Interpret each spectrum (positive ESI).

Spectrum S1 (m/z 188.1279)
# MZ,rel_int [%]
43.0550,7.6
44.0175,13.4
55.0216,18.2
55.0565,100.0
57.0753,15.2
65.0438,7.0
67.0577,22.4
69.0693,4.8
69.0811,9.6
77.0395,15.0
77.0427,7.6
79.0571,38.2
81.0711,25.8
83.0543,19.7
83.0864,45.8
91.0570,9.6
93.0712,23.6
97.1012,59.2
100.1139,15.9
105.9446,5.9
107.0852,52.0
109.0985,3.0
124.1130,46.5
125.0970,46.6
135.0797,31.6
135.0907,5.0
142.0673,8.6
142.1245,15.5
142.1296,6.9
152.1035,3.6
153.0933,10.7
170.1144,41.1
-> Precursor loses CH2O2 + H2O to 124.1130. Main product ions: 125.0970 C8H13O+, 107.0852 C8H11+, 97.1012 C7H13+. C9H18NO3+; most likely C9H17NO3 as [M+H]+. No structure assigned. Retention 165 s.

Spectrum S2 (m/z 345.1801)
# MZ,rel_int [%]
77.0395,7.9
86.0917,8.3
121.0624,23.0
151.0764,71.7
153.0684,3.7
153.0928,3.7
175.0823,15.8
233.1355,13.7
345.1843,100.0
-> Fragments: 153.0928 C9H13O2+, 151.0764 C9H11O2+, 121.0624 C3H9N2O3+, 77.0395 C6H5+. C19H25N2O4+; most likely C19H24N2O4 as [M+H]+. No structure assigned. Retention 165 s.

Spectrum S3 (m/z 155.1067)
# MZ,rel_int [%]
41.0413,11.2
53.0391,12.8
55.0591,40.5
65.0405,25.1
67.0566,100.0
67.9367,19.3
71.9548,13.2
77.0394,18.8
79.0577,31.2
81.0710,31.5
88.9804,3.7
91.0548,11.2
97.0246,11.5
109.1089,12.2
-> Composition C9H15O2+; not identified further. This scan alone may not settle the call. Some main peaks are unassigned, so the spectrum may be mixed. Retention 166 s.

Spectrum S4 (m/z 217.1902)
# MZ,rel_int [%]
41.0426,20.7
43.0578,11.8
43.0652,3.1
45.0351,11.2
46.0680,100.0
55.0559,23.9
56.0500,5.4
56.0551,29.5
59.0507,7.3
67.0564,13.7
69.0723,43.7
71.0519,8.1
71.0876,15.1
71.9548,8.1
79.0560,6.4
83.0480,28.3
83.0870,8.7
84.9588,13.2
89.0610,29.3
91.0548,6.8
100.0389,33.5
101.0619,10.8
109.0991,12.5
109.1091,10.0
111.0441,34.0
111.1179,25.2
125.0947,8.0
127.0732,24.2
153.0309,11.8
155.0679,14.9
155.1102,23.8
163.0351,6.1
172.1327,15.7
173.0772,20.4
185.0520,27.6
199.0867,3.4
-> Precursor loses C2H7N to 172.1327. By mass alone: 111.1179 C8H15+, 89.0610 C4H9O2+, 56.0500 C3H6N+. Commonly read as 89.0610 (polyethylene glycol unit), though other structures fit. No confident formula. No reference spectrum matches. Retention 166 s.

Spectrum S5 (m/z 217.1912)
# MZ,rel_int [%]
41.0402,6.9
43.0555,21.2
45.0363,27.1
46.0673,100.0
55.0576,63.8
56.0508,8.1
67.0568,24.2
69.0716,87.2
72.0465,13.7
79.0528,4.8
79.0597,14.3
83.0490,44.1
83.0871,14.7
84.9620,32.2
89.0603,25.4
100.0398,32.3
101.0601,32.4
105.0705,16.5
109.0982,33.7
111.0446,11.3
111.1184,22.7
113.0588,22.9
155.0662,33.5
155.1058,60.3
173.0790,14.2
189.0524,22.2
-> By mass alone: 111.1184 C8H15+, 89.0603 C4H9O2+, 83.0871 C6H11+, 56.0508 C3H6N+, 43.0555 C3H7+, 41.0402 C3H5+. Commonly read as 89.0603 (polyethylene glycol unit), though other structures fit. No confident formula. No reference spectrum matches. Retention 168 s.

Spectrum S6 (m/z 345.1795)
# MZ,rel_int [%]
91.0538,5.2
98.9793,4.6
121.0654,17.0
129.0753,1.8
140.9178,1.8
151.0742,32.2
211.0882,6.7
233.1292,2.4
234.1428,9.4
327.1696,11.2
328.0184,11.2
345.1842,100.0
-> Precursor loses H2O to 327.1696. Fragment formulas: 327.1696 C19H23N2O3+, 121.0654 C8H9O+. Ion formula probably C19H25N2O4+. Retention 168 s.

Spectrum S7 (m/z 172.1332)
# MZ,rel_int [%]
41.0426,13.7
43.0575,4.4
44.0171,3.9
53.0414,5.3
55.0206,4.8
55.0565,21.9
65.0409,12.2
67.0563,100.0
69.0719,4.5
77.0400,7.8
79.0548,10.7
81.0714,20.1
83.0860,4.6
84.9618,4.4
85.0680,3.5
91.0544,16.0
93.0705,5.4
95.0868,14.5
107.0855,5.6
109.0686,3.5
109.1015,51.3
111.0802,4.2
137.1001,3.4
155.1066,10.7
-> Precursor loses NH3 to 155.1066. Peaks explained: 109.1015 C8H13+, 91.0544 C7H7+, 81.0714 C6H9+. Composition C9H18NO2+; not identified further. Some main peaks are unassigned, so the spectrum may be mixed. Retention 170 s.

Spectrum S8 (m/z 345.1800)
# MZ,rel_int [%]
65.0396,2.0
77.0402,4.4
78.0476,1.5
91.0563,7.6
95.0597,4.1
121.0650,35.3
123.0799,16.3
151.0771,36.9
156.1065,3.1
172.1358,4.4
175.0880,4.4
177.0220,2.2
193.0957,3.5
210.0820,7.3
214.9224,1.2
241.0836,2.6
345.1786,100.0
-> Assigned ions: 151.0771 C9H11O2+, 121.0650 C8H9O+. C19H25N2O4+; most likely C19H24N2O4 as [M+H]+. No structure assigned. Retention 170 s.

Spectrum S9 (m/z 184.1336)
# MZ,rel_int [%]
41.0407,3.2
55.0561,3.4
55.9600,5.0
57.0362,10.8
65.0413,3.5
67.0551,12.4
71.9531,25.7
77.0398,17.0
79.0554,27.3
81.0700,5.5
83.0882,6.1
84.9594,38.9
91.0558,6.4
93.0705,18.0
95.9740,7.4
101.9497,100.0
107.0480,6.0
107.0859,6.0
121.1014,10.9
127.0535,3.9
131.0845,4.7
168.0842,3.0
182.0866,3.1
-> Precursor loses C3H9NO2 to 93.0705. Main product ions: 121.1014 C9H13+, 93.0705 C7H9+, 91.0558 C7H7+, 79.0554 C6H7+, 77.0398 C6H5+, 67.0551 C5H7+. Composition C10H18NO2+; not identified further. Some main peaks are unassigned, so the spectrum may be mixed. Retention 183 s.

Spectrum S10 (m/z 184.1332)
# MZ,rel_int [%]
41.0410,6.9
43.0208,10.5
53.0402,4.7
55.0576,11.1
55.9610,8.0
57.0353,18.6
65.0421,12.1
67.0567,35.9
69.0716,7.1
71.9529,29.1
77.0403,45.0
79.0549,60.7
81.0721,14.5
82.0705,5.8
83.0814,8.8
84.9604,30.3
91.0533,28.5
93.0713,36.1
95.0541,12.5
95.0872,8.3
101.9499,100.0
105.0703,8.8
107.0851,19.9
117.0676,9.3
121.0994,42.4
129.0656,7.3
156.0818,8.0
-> Composition C10H18NO2+; not identified further. This scan alone may not settle the call. Some main peaks are unassigned, so the spectrum may be mixed. Retention 187 s.

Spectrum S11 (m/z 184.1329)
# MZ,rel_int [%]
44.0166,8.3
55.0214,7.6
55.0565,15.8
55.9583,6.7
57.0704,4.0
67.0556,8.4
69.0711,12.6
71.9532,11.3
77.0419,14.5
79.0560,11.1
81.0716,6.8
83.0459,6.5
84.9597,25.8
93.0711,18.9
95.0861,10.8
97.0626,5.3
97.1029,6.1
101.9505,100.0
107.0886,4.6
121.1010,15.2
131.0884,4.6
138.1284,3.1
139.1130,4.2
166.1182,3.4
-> Composition C10H18NO2+; not identified further. Some main peaks are unassigned, so the spectrum may be mixed. Retention 200 s.

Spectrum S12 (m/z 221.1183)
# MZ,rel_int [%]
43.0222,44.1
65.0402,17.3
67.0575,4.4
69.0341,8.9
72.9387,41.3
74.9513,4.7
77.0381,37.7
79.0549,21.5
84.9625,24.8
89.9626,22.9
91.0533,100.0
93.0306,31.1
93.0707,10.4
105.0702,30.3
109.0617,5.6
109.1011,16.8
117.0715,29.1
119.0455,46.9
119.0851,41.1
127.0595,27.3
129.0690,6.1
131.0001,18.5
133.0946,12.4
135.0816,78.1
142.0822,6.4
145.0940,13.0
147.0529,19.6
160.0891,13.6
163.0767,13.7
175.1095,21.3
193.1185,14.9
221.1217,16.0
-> Fragments: 135.0816 C9H11O+, 91.0533 C7H7+. C13H17O3+; most likely C13H16O3 as [M+H]+. No structure assigned. Retention 204 s.
Chance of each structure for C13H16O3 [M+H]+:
1-Oxo-ibuprofen, CC(C)C(=O)c1ccc(C(C)C(=O)O)cc1 0.21
something else 0.79

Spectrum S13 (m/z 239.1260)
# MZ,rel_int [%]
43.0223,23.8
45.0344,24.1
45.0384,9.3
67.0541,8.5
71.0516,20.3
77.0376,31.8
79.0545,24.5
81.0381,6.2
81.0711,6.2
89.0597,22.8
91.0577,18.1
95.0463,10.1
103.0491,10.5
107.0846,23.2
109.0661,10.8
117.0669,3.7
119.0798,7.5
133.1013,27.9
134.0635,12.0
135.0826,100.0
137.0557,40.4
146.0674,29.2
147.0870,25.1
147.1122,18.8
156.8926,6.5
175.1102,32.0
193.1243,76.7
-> Precursor loses CH2O2 + H2O to 175.1102, C5H8O4 to 107.0846. Ion formula probably C13H19O4+. This scan alone may not settle the call. Some main peaks are unassigned, so the spectrum may be mixed. Retention 207 s.

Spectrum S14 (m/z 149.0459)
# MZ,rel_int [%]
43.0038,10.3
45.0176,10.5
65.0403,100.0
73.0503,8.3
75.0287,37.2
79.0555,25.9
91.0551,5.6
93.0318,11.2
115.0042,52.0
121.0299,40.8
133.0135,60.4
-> By mass alone: 79.0555 C6H7+. No confident formula. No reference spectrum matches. Retention 208 s.

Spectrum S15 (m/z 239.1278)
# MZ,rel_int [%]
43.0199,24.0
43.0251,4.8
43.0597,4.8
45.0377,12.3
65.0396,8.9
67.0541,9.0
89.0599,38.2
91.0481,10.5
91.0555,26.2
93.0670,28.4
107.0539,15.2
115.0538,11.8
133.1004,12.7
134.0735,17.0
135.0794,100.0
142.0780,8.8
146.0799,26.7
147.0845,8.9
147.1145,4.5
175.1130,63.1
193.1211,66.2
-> Precursor loses CH2O2 to 193.1211, CH2O2 + H2O to 175.1130. Fragments: 193.1211 C12H17O2+, 175.1130 C12H15O+, 135.0794 C9H11O+, 133.1004 C10H13+, 91.0555 C7H7+, 89.0599 C4H9O2+. Ion formula probably C13H19O4+. Retention 208 s.

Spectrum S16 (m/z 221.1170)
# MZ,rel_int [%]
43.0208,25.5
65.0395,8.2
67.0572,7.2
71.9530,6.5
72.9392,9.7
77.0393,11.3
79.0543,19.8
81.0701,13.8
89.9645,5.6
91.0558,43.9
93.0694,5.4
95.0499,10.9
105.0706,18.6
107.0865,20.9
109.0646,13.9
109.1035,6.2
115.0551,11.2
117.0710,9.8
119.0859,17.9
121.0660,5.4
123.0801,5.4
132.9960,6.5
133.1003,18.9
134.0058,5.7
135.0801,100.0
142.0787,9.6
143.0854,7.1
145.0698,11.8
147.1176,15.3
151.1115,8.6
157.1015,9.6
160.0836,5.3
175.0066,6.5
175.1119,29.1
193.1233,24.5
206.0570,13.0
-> Precursor loses CO to 193.1233, CH2O2 to 175.1119, C2H2O3 to 147.1176. C13H17O3+; most likely C13H16O3 as [M+H]+. No structure assigned. Retention 209 s.
Chance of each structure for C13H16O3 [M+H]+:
CC(=O)C=CC12OC1(C)C=CC(=O)C2(C)C 0.18
something else 0.82

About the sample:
Source given for the study: unidentified soil organisms
MS platform: TripleTOF 5600
Method: positive mode, TripleTOF 5600
Material: soil
Project: Nitrogen deposition soil samples
Accession: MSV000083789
